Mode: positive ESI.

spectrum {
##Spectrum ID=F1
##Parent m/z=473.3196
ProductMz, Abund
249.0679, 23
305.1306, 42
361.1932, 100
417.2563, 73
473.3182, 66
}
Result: Tentative composition C29H46O3P+. Retention time: 4.6 min.
Ranked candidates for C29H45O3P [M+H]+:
- CC(C)(C)c1ccc(OP(C)(=O)Oc2ccc(C(C)(C)C)cc2C(C)(C)C)c(C(C)(C)C)c1 (0.30)
- bis(2,4-ditert-butylphenyl) methyl phosphite, COP(Oc1ccc(C(C)(C)C)cc1C(C)(C)C)Oc1ccc(C(C)(C)C)cc1C(C)(C)C (0.11)
- Cc1cc(C(C)(C)C)c(OP(O)Oc2ccc(C(C)(C)C)cc2C(C)(C)C)c(C(C)(C)C)c1 (0.04)
- Cc1cc(C(C)(C)C)cc(C(C)(C)C)c1OP(O)Oc1ccc(C(C)(C)C)cc1C(C)(C)C (0.03)
- something else (0.52)
Annotated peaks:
- 249.0679 C13H14O3P+
- 305.1306 C17H22O3P+
- 361.1932 C21H30O3P+
- 417.2563 C25H38O3P+ (loss of C4H8)
- 473.3182 C29H46O3P+ precursor

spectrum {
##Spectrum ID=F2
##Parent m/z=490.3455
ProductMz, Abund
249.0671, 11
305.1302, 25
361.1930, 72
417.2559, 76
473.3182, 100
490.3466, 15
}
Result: Tentative composition C29H49NO3P+. Retention time: 4.6 min.
Ranked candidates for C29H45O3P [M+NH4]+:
- bis(2,4-ditert-butylphenyl) methyl phosphite, COP(Oc1ccc(C(C)(C)C)cc1C(C)(C)C)Oc1ccc(C(C)(C)C)cc1C(C)(C)C (0.30)
- CC(C)(C)c1ccc(OP(C)(=O)Oc2ccc(C(C)(C)C)cc2C(C)(C)C)c(C(C)(C)C)c1 (0.11)
- something else (0.59)
Annotated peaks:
- 249.0671 C13H14O3P+
- 305.1302 C17H22O3P+
- 361.1930 C21H30O3P+
- 417.2559 C25H38O3P+ (loss of C4H11N)
- 473.3182 C29H46O3P+ (loss of NH3)
- 490.3466 C29H49NO3P+ precursor

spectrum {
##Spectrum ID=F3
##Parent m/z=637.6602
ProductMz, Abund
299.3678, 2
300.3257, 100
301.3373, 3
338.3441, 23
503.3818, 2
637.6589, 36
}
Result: Ranked ion formulas (unconfirmed): C41H85N2O2+ (score 0.17, explains 44%). Retention time: 5.0 min.

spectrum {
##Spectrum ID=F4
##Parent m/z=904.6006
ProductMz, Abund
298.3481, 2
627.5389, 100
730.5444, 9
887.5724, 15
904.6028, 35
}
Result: Tentative composition C47H87NO13P+. A better scan would help confirm this. Retention time: 5.7 min.
Annotated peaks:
- 730.5444 C40H76NO10+

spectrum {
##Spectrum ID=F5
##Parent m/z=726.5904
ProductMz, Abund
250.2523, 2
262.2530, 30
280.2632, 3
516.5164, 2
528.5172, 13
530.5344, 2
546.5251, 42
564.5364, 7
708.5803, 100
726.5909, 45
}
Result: A weak lead: HexCer 36:2;O2, C42H79NO8, [M+H]+. Retention time: 6.3 min.
Annotated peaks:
- 262.2530 C18H32N+
- 528.5172 C36H66NO+
- 546.5251 C36H68NO2+
- 564.5364 C36H70NO3+
- 708.5803 C42H78NO7+ (loss of H2O)
- 726.5909 C42H80NO8+ precursor

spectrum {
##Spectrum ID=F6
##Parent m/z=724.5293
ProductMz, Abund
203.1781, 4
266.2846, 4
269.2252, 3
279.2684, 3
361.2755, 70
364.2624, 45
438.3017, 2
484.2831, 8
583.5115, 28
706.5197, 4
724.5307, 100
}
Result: A weak lead: PE O-36:5, C41H74NO7P, [M+H]+. Retention time: 6.7 min.
Annotated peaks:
- 203.1781 C15H23+
- 266.2846 C18H36N+
- 269.2252 C20H29+
- 279.2684 C19H35O+
- 361.2755 C23H37O3+
- 484.2831 C25H43NO6P+
- 583.5115 C39H67O3+
- 706.5197 C41H73NO6P+ (loss of H2O)
- 724.5307 C41H75NO7P+ precursor

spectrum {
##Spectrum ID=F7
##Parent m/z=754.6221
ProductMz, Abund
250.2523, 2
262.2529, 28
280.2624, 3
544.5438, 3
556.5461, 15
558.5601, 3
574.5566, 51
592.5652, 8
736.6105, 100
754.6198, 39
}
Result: A weak lead: HexCer 38:2;O2, C44H83NO8, [M+H]+. Retention time: 6.9 min.
Annotated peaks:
- 262.2529 C18H32N+
- 556.5461 C38H70NO+
- 574.5566 C38H72NO2+
- 592.5652 C38H74NO3+
- 736.6105 C44H82NO7+ (loss of H2O)
- 754.6198 C44H84NO8+ precursor

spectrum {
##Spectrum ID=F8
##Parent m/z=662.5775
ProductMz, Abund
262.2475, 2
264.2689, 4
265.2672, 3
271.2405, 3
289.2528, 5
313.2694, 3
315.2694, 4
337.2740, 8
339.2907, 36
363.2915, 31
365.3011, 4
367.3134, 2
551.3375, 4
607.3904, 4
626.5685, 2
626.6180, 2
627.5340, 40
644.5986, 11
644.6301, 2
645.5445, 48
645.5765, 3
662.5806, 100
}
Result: Ranked ion formulas (unconfirmed): C41H76NO5+ (score 0.18, explains 66%). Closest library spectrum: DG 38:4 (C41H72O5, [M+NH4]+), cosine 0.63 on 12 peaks; too weak to name it. Retention time: 7.8 min.

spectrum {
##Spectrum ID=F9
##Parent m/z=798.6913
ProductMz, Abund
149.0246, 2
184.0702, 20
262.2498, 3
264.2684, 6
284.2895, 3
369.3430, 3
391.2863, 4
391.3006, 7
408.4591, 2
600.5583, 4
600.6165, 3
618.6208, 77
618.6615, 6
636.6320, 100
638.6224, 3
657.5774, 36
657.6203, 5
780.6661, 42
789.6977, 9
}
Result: Likely the lipid HexCer 41:1;O2 (C47H91NO8, [M+H]+). Retention time: 7.8 min.
Annotated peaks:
- 264.2684 C18H34N+
- 391.3006 C28H39O+
- 600.5583 C36H74NO5+
- 618.6208 C41H80NO2+
- 636.6320 C41H82NO3+
- 657.6203 C44H81O3+
- 780.6661 C47H90NO7+ (loss of H2O)

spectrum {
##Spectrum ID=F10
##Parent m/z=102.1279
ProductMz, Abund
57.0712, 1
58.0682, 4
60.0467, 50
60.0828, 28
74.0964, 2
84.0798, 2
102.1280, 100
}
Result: Tentative composition C6H16N+. Retention time: 8.6 min.

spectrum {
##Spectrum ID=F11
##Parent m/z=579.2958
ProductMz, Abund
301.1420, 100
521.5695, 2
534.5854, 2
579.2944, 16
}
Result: The ion is C32H44NaO8+. A better scan would help confirm this. Retention time: 8.6 min.

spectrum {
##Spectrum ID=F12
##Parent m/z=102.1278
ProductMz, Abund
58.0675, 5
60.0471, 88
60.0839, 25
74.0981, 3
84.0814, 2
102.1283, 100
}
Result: Tentative composition C6H16N+. Some main peaks are unassigned, so the spectrum may be mixed. Retention time: 8.7 min.

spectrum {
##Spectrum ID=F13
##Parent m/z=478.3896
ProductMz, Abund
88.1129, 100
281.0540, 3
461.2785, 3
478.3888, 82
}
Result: Tentative composition C29H52NO4+. Retention time: 8.8 min.
Annotated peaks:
- 88.1129 C5H14N+
- 478.3888 C29H52NO4+ precursor

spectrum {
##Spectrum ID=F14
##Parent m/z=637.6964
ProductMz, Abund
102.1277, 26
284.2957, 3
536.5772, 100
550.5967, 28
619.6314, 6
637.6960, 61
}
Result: Reads as inorganic or metal-containing ion. Retention time: 8.9 min.

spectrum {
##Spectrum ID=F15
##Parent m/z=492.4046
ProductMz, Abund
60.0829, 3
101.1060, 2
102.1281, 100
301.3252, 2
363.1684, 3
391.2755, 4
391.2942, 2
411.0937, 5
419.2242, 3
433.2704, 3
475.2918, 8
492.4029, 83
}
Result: Tentative composition C30H54NO4+. A better scan would help confirm this. Retention time: 9.0 min.
Annotated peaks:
- 102.1281 C6H16N+
- 492.4029 C30H54NO4+ precursor

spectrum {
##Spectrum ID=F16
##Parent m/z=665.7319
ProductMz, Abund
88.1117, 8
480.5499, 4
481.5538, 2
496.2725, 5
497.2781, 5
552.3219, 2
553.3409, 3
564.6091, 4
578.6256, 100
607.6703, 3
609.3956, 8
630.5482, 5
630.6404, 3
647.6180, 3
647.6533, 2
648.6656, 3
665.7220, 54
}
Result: Low-mass fragments fit 88.1117 C5H14N+. Ranked ion formulas (unconfirmed): C44H93N2O+ (score 0.11, explains 37%). Retention time: 9.5 min.

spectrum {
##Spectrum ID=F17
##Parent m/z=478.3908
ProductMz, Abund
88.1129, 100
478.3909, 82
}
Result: Tentative composition C29H52NO4+. Class: Steroids and steroid derivatives. A better scan would help confirm this. Retention time: 9.7 min.
Annotated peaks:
- 88.1129 C5H14N+
- 478.3909 C29H52NO4+ precursor

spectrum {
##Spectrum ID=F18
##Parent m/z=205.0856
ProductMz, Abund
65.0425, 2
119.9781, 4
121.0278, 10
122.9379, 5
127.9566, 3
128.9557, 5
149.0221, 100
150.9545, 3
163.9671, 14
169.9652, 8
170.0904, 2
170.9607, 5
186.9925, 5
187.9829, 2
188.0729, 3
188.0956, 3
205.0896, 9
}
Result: [M+H-H2O]+ of C12H14O4; probably Monobutyl phthalate, CCCCOC(=O)c1ccccc1C(=O)O or a near isomer. Retention time: 11.2 min.
Ranked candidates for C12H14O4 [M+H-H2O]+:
- Monobutyl phthalate, CCCCOC(=O)c1ccccc1C(=O)O (0.39)
- something else (0.61)
Annotated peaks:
- 121.0278 C7H5O2+ (loss of C5H8O)
- 149.0221 C8H5O3+ (loss of C4H8)

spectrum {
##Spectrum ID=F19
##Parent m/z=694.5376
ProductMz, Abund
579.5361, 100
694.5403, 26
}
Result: Tentative composition C37H77NO8P+. This ion alone may not settle the call. Retention time: 11.3 min.

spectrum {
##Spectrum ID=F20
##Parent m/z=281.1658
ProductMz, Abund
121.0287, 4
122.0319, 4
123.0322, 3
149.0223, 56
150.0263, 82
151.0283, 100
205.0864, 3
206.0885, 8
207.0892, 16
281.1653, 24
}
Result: Tentative composition C16H23O4+. The selected precursor is its M+2 isotope peak. Retention time: 11.3 min.

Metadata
Sample origin: Mus musculus
Study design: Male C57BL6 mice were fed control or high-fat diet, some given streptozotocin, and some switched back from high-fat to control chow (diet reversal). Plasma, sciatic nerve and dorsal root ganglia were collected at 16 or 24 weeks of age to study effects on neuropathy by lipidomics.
Strain: C57BL/6
Treatment: high-fat diet, diet reversed to control
Material: sciatic nerve
Time: 24 weeks of age
Data set: Metabolomics Workbench ST000676 - GNPS - Effect of high fat diet and streptozotocin treatment on neuropathy
